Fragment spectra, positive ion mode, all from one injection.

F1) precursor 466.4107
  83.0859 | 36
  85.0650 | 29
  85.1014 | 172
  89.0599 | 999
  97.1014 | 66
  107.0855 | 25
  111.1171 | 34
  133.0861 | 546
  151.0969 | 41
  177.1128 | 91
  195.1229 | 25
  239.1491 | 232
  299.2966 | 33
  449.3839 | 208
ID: [M+NH4]+ of C25H52O6; a weak lead is CCCCCCCCCCCCCCCOCCOCCOCCOCCOCCO or something close to it. Class: Organooxygen compounds. Confidence 0.53. Observed at 702 s.
Chance of each structure for C25H52O6 [M+NH4]+: CCCCCCCCCCCCCCCOCCOCCOCCOCCOCCO 0.53; something else 0.47
Annotated peaks: 85.1014 C6H13+; 97.1014 C7H13+; 151.0969 C6H15O4+; 239.1491 C10H23O6+; 449.3839 C25H53O6+

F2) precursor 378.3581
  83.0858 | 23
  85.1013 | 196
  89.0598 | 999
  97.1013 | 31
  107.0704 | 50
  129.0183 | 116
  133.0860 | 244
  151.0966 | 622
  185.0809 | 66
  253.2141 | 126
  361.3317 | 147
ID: [M+NH4]+ of C21H44O4; a weak lead is 2-[2-(2-pentadecoxyethoxy)ethoxy]ethanol, CCCCCCCCCCCCCCCOCCOCCOCCO or something close to it. Class: Organooxygen compounds. Confidence 0.65. Observed at 703 s.
Chance of each structure for C21H44O4 [M+NH4]+: 2-[2-(2-pentadecoxyethoxy)ethoxy]ethanol, CCCCCCCCCCCCCCCOCCOCCOCCO 0.65; something else 0.35
Annotated peaks: 85.1013 C6H13+; 107.0704 C4H11O3+; 151.0966 C6H15O4+; 361.3317 C21H45O4+

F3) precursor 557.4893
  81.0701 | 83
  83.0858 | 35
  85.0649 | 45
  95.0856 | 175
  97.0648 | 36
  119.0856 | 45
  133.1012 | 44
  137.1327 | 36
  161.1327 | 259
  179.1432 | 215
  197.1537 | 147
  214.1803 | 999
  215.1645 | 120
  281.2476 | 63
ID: Ion formula probably C32H65N2O5+. This ion alone may not settle the call. Confidence 0.76. Observed at 692 s.
Annotated peaks: 81.0701 C6H9+; 85.0649 C5H9O+; 95.0856 C7H11+; 119.0856 C9H11+; 133.1012 C10H13+; 161.1327 C12H17+; 179.1432 C12H19O+; 197.1537 C12H21O2+; 214.1803 C12H24NO2+; 215.1645 C12H23O3+; 281.2476 C18H33O2+

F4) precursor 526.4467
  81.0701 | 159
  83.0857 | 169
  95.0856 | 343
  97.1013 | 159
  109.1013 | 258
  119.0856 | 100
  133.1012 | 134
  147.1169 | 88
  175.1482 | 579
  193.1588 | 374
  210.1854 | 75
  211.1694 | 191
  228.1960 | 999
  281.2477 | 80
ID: Ranked ion formulas (unconfirmed): C31H60NO5+ 0.90. Under C31H60NO5+: fragments: 281.2477 C18H33O2+, 228.1960 C13H26NO2+, 211.1694 C13H23O2+, 210.1854 C13H24NO+, 193.1588 C13H21O+, 175.1482 C13H19+, 147.1169 C11H15+, 133.1012 C10H13+, 119.0856 C9H11+, 109.1013 C8H13+, 97.1013 C7H13+, 95.0856 C7H11+, 83.0857 C6H11+, 81.0701 C6H9+. Observed at 706 s.

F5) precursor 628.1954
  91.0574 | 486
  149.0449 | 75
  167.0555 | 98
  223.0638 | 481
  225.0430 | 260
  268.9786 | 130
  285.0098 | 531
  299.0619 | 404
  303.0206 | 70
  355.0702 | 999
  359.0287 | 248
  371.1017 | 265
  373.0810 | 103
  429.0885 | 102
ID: Likely siloxane background ion. Confidence 0.95. Observed at 698 s.

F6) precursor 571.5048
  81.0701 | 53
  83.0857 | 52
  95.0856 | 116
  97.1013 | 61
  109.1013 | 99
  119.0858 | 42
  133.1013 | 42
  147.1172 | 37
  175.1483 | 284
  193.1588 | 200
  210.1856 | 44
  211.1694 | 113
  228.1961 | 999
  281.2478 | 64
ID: Ranked ion formulas (unconfirmed): C33H67N2O5+ 0.81. Under C33H67N2O5+: main product ions: 281.2478 C18H33O2+, 228.1961 C13H26NO2+, 211.1694 C13H23O2+, 210.1856 C13H24NO+, 193.1588 C13H21O+, 175.1483 C13H19+, 133.1013 C10H13+, 119.0858 C9H11+, 109.1013 C8H13+, 97.1013 C7H13+, 95.0856 C7H11+, 83.0857 C6H11+, 81.0701 C6H9+. Observed at 706 s.

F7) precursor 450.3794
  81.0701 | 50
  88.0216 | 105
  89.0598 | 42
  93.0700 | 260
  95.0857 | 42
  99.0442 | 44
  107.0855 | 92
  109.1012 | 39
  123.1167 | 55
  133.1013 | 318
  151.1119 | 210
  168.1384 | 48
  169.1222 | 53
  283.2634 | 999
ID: Ion C24H52NO6+, likely [M+NH4]+ of C24H48O6; structure open. Some main peaks are unassigned, so the spectrum may be mixed. Observed at 694 s.

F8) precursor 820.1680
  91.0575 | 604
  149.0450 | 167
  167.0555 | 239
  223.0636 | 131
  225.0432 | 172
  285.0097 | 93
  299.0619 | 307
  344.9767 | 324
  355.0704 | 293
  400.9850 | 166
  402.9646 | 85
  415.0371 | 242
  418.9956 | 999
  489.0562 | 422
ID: Likely siloxane background ion. Confidence 0.95. Observed at 706 s.

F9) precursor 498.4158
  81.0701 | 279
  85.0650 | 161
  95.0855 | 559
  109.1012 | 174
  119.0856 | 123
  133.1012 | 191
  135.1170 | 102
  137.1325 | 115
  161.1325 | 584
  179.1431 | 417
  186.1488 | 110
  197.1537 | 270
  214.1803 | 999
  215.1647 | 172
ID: Ion formula probably C29H56NO5+. Confidence 0.88. Observed at 699 s.
Annotated peaks: 81.0701 C6H9+; 85.0650 C5H9O+; 95.0855 C7H11+; 109.1012 C8H13+; 119.0856 C9H11+; 133.1012 C10H13+; 135.1170 C10H15+; 137.1325 C10H17+; 161.1325 C12H17+; 179.1431 C12H19O+; 186.1488 C10H20NO2+; 197.1537 C12H21O2+; 214.1803 C12H24NO2+; 215.1647 C12H23O3+

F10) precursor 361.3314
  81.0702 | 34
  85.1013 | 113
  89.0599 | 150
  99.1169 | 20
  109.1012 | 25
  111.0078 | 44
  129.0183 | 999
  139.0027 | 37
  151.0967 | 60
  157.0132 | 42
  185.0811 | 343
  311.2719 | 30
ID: Composition C21H45O4+; not identified further. Observed at 705 s.

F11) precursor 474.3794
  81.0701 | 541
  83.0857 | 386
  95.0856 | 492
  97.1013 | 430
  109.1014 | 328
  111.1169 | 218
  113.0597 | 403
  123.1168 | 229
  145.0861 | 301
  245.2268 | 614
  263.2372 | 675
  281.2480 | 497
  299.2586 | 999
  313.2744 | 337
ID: Ion formula probably C26H52NO6+. This scan alone may not settle the call. Confidence 0.63. Observed at 707 s.
Annotated peaks: 81.0701 C6H9+; 83.0857 C6H11+; 95.0856 C7H11+; 97.1013 C7H13+; 109.1014 C8H13+; 111.1169 C8H15+; 113.0597 C6H9O2+; 123.1168 C9H15+; 145.0861 C7H13O3+; 245.2268 C18H29+; 281.2480 C18H33O2+; 299.2586 C18H35O3+; 313.2744 C19H37O3+

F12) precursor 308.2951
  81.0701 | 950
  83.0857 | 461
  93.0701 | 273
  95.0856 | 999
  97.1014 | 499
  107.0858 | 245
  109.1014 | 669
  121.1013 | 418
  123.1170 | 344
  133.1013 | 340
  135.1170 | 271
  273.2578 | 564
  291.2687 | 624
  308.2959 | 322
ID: Tentatively the lipid FA 20:2 amide (C20H37NO, [M+H]+). Confidence 0.50. Observed at 700 s.
Annotated peaks: 81.0701 C6H9+; 83.0857 C6H11+; 93.0701 C7H9+; 95.0856 C7H11+; 97.1014 C7H13+; 107.0858 C8H11+; 109.1014 C8H13+; 121.1013 C9H13+; 123.1170 C9H15+; 133.1013 C10H13+; 135.1170 C10H15+; 273.2578 C20H33+; 291.2687 C20H35O+; 308.2959 precursor

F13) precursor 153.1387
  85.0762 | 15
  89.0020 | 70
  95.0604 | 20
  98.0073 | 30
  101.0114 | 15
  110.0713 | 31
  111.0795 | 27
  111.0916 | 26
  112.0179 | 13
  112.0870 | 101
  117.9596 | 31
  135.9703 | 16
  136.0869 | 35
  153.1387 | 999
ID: Ion formula probably C9H17N2+. This spectrum alone may not be enough to confirm it. Observed at 711 s.

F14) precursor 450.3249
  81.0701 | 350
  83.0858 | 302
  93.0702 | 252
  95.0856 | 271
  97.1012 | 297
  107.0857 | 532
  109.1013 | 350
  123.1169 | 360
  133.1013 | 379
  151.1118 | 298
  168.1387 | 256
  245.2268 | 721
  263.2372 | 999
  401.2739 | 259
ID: Ion formula probably C23H48NO5S+. Confidence 0.73. Observed at 690 s.
Annotated peaks: 81.0701 C6H9+; 83.0858 C6H11+; 93.0702 C7H9+; 95.0856 C7H11+; 97.1012 C7H13+; 107.0857 C8H11+; 109.1013 C8H13+; 123.1169 C9H15+; 133.1013 C10H13+; 151.1118 C10H15O+; 168.1387 C10H18NO+; 245.2268 C18H29+

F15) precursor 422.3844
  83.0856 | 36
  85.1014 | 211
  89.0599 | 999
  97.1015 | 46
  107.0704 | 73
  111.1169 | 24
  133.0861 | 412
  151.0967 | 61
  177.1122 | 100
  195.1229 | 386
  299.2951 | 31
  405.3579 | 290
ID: [M+NH4]+ of C23H48O5; a weak lead is 2-[2-[2-(2-pentadecoxyethoxy)ethoxy]ethoxy]ethanol, CCCCCCCCCCCCCCCOCCOCCOCCOCCO or something close to it. Class: Organooxygen compounds. Confidence 0.56. Observed at 702 s.
Chance of each structure for C23H48O5 [M+NH4]+: 2-[2-[2-(2-pentadecoxyethoxy)ethoxy]ethoxy]ethanol, CCCCCCCCCCCCCCCOCCOCCOCCOCCO 0.56; something else 0.44
Annotated peaks: 85.1014 C6H13+; 97.1015 C7H13+; 107.0704 C4H11O3+; 151.0967 C6H15O4+; 195.1229 C8H19O5+; 405.3579 C23H49O5+

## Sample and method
Source given for the study: environmental samples
Instrument: Q Exactive
Study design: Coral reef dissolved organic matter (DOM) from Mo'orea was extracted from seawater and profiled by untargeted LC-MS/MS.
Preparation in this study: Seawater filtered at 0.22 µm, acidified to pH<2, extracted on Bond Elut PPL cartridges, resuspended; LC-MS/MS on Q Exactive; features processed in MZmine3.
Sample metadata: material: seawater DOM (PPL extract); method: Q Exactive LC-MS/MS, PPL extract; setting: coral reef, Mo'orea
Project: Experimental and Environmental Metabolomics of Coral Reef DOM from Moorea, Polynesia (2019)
